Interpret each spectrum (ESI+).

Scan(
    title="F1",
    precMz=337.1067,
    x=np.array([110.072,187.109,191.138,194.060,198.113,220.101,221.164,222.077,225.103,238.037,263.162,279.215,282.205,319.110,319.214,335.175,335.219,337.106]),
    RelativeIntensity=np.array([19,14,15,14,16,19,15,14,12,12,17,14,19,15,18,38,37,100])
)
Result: Best ion formula, uncertain: C18H18NaO5+. This ion alone may not settle the call. Much of the strong signal is not assigned to this ion. Retention 218 s.

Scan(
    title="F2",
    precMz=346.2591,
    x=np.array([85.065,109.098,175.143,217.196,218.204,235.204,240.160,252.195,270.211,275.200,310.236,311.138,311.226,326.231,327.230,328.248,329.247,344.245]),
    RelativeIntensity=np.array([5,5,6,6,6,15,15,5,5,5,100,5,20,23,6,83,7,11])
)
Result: Likely formula C18H35NO5 ([M+H]+, ion C18H36NO5+). Estimated probability 0.72. Retention 230 s.
Assigned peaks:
328.248 = C18H34NO4+ (H2O lost)
310.236 = C18H32NO3+ (2 H2O lost)
275.200 = C18H27O2+ (H9NO3 lost)
252.195 = C15H26NO2+ (C3H10O3 lost)
235.204 = C16H27O+
217.196 = C16H25+
85.065 = C5H9O+
Structure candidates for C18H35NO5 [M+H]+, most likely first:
Broussonetine C, O=C(CCCO)CCCCCCCCCC1NC(CO)C(O)C1O (0.14)
Broussonetine D, O=C(CCCCO)CCCCCCCCC1NC(CO)C(O)C1O (0.08)
not listed (0.78)

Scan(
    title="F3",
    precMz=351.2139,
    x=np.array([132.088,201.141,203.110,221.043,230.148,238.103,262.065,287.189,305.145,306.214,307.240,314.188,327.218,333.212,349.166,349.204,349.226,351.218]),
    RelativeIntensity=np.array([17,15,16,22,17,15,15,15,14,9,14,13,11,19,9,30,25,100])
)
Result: Composition C20H31O5+; not identified further. A better scan would help confirm this. Retention 218 s.

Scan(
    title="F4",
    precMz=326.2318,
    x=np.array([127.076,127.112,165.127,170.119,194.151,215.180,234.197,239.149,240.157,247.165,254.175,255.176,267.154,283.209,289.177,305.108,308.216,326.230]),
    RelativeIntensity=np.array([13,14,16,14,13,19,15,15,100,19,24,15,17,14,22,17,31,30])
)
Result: Best ion formula, uncertain: C18H32NO4+. Retention 223 s.

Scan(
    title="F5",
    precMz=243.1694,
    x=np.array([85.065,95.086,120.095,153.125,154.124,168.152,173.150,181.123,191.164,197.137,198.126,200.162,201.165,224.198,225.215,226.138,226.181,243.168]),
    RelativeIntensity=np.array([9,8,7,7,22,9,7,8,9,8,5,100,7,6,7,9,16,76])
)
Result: Best ion formula, uncertain: C12H23N2O3+. A better scan would help confirm this. Retention 214 s.

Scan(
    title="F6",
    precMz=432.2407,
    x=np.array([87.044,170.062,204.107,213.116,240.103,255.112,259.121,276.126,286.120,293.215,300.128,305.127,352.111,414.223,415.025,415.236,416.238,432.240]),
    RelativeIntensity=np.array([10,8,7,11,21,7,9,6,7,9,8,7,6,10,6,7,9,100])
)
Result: Best ion formula, uncertain: C21H38NO6S+. The call may need more than this one scan. Estimated probability 0.62. Retention 229 s.
Assigned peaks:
432.240 = C21H38NO6S+ precursor
300.128 = C14H22NO4S+
293.215 = C15H33O3S+
276.126 = C12H22NO4S+
240.103 = C12H18NO2S+
170.062 = C8H12NOS+
87.044 = C4H7O2+

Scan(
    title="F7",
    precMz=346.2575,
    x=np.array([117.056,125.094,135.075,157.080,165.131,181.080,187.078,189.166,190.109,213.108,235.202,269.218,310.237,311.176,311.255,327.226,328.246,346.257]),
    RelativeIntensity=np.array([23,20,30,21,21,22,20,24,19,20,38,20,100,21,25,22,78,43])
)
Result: Likely formula C18H35NO5 ([M+H]+, ion C18H36NO5+). Much of the strong signal is not assigned to this ion. Retention 234 s.

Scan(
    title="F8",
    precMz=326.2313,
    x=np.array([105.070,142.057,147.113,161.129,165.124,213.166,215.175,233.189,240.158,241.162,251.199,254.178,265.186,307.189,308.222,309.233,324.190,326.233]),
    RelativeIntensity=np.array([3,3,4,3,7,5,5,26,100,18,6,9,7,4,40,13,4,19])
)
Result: Best ion formula, uncertain: C18H32NO4+. A better scan would help confirm this. Estimated probability 0.82. Retention 224 s.
Assigned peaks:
326.233 = C18H32NO4+ precursor
308.222 = C18H30NO3+ (H2O lost)
251.199 = C16H27O2+ (C2H5NO2 lost)
240.158 = C13H22NO3+ (C5H10O lost)
233.189 = C16H25O+ (C2H7NO3 lost)

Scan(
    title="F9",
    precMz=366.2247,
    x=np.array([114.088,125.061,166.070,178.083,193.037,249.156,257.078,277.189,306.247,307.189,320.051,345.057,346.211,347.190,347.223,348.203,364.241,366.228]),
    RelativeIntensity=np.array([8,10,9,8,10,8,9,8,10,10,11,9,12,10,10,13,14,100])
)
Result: Best ion formula, uncertain: C20H32NO5+. A better scan would help confirm this. Retention 232 s.

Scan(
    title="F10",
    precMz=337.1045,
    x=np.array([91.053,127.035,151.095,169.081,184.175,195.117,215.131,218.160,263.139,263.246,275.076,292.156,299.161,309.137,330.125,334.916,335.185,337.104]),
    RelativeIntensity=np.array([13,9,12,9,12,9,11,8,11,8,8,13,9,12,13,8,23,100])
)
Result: Best ion formula, uncertain: C18H18NaO5+. This ion alone may not settle the call. Retention 212 s.

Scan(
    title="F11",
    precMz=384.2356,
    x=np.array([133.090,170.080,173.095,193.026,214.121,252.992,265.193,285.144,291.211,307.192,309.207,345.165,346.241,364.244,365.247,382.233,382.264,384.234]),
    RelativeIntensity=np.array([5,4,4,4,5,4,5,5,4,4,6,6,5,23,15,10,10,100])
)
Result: Best ion formula, uncertain: C18H35NNaO6+. This ion alone may not settle the call. Retention 215 s.

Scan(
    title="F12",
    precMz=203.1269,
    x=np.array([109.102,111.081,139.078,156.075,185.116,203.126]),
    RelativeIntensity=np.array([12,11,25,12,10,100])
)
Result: Likely formula C10H18O4 ([M+H]+, ion C10H19O4+). Retention 231 s.

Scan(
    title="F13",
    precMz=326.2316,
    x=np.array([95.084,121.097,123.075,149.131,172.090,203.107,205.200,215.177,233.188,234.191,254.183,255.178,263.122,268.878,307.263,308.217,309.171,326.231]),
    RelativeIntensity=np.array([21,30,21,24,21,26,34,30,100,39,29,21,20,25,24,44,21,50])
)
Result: Composition C18H32NO4+; not identified further. Much of the strong signal is not assigned to this ion. Retention 221 s.

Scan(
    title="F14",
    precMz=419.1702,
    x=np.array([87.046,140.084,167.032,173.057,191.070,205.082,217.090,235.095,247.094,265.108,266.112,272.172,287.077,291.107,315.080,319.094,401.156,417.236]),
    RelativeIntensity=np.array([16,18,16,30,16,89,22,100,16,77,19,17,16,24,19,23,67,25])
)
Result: Likely formula C22H26O8 ([M+H]+, ion C22H27O8+). Retention 219 s.

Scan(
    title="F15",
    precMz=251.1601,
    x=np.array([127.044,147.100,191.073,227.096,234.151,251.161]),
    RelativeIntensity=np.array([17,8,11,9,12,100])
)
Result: Best ion formula, uncertain: C13H24NaO3+. A better scan would help confirm this. Retention 236 s.

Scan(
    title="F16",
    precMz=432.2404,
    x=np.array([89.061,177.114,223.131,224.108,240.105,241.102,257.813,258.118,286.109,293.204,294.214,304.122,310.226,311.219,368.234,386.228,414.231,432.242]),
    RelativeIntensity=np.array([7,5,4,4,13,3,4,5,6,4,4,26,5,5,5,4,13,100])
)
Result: Best ion formula, uncertain: C21H38NO6S+. The call may need more than this one scan. Estimated probability 0.57. Retention 233 s.
Assigned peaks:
432.242 = C21H38NO6S+ precursor
414.231 = C21H36NO5S+ (H2O lost)
311.219 = C18H31O4+
304.122 = C13H22NO5S+
286.109 = C13H20NO4S+
240.105 = C12H18NO2S+
223.131 = C13H19O3+

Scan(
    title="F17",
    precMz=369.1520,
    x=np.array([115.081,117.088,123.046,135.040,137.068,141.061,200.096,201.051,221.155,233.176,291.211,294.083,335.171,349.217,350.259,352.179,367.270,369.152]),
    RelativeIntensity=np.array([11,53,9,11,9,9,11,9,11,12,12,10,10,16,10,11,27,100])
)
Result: Best ion formula, uncertain: C16H26NaO8+. This ion alone may not settle the call. Much of the strong signal is not assigned to this ion. Retention 223 s.

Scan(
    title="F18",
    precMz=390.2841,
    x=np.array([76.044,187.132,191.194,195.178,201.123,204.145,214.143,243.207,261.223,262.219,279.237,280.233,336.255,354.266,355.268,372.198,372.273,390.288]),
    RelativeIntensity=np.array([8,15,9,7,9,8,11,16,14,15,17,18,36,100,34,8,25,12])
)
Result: Best ion formula, uncertain: C20H40NO6+. Retention 231 s.

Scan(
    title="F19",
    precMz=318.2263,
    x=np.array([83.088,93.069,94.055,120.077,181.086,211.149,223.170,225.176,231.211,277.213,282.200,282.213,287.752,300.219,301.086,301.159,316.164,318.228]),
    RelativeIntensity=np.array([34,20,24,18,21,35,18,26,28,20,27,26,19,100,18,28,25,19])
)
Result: Best ion formula, uncertain: C16H32NO5+. Much of the strong signal is not assigned to this ion. Retention 217 s.

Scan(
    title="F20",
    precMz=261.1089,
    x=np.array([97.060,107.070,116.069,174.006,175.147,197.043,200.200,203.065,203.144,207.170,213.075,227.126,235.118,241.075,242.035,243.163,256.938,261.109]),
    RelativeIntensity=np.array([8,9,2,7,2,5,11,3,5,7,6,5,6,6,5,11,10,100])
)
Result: Best ion formula, uncertain: C13H18NaO4+. A better scan would help confirm this. Retention 237 s.

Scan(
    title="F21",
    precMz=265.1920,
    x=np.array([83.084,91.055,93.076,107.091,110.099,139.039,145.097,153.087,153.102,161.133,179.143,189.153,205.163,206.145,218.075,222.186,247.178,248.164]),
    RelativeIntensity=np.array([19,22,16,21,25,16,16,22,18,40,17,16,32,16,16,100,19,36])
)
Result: Neutral losses: NH3 to 248.164, HNCO to 222.186. Ranked ion formulas (unconfirmed): C15H25N2O2+, score 0.64. If right, neutral C15H24N2O2, [M+H]+. Under C15H25N2O2+: fragments: 248.164 C15H22NO2+, 222.186 C14H24NO+, 179.143 C12H19O+, 161.133 C12H17+, 153.102 C8H13N2O+, 145.097 C6H13N2O2+, 91.055 C7H7+, 83.084 C6H11+. Retention 233 s.

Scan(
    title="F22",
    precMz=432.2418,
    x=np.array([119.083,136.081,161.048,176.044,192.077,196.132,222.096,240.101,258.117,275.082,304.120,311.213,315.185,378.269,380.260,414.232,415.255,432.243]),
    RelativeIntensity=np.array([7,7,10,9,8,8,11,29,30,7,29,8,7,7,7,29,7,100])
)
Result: Neutral losses: H2O to 414.232. Retention 232 s.

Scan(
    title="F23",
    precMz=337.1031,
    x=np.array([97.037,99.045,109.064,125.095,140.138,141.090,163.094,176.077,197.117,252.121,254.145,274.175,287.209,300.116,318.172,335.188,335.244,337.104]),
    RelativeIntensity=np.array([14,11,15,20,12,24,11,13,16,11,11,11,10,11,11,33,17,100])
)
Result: Composition C18H18NaO5+; not identified further. This ion alone may not settle the call. Retention 217 s.

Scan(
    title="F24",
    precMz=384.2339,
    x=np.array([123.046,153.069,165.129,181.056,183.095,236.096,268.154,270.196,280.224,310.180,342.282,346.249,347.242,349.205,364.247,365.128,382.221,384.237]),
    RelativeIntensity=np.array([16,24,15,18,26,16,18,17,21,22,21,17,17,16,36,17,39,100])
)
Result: Best ion formula, uncertain: C18H35NNaO6+. This ion alone may not settle the call. Retention 216 s.

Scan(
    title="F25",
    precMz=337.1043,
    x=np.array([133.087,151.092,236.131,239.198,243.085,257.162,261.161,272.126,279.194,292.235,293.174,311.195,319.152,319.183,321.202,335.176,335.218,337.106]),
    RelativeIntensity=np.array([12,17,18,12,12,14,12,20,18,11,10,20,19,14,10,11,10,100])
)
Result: Best ion formula, uncertain: C18H18NaO5+. This ion alone may not settle the call. Much of the strong signal is not assigned to this ion. Retention 213 s.

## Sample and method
Sample origin: Homo sapiens
Instrument: maXis
Preparation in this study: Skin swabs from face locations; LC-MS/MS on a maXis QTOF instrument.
Run details: treatment: Colgate facial cleanser; material: facial skin swab; time: day 14, 4 hours after use
Study: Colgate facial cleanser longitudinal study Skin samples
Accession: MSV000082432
